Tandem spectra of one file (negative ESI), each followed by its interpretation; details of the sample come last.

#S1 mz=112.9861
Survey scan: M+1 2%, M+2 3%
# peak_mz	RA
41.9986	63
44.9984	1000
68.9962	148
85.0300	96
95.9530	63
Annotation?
Tentative composition C2F3O2-. Much of the strong signal is not assigned to this ion. RT = 1.3 min Collision energy 30.

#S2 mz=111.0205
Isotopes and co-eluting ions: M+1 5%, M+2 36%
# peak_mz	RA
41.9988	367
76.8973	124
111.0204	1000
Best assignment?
Tentative composition C4H3N2O2-. RT = 1.3 min Collision energy 30.
Annotated peaks: 41.9988 = CNO- (C3H3NO lost); 111.0204 = C4H3N2O2- precursor

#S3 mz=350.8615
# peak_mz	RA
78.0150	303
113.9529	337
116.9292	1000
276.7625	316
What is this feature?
Likely inorganic or metal-containing ion. RT = 1.3 min Collision energy 30.

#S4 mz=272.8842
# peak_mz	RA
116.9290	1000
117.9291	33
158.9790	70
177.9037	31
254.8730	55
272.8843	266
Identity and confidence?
Likely inorganic or metal-containing ion. RT = 1.3 min Collision energy 30.

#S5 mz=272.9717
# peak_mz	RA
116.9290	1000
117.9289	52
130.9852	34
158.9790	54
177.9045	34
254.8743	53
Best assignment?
Likely inorganic or metal-containing ion. The spectrum may be mixed. RT = 1.3 min Collision energy 30.

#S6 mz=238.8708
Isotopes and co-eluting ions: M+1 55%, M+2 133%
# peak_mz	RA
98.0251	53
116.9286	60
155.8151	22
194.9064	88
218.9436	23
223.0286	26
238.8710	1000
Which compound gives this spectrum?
Likely inorganic or metal-containing ion. RT = 1.3 min Collision energy 30.

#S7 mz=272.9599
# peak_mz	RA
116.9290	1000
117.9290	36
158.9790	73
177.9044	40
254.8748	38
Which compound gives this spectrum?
Likely inorganic or metal-containing ion. The spectrum may be mixed. RT = 1.3 min Collision energy 30.

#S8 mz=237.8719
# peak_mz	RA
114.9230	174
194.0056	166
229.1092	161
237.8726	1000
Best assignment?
Likely inorganic or metal-containing ion. This scan alone may not settle the call. RT = 1.3 min Collision energy 30.

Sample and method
Mass spectrometer: Thermo Orbitrap Exploris 120
This injection: treatment: thermophilic isolate inoculated, 55 C for 48 hours; material: sterilized milk culture; strain: isolate BR2; group: thermophile; method: negative ion mode; chromatography: Reversed phase; ACQUITY UPLC HSS T3 (150 x 2.1mm,1.8um)
Study: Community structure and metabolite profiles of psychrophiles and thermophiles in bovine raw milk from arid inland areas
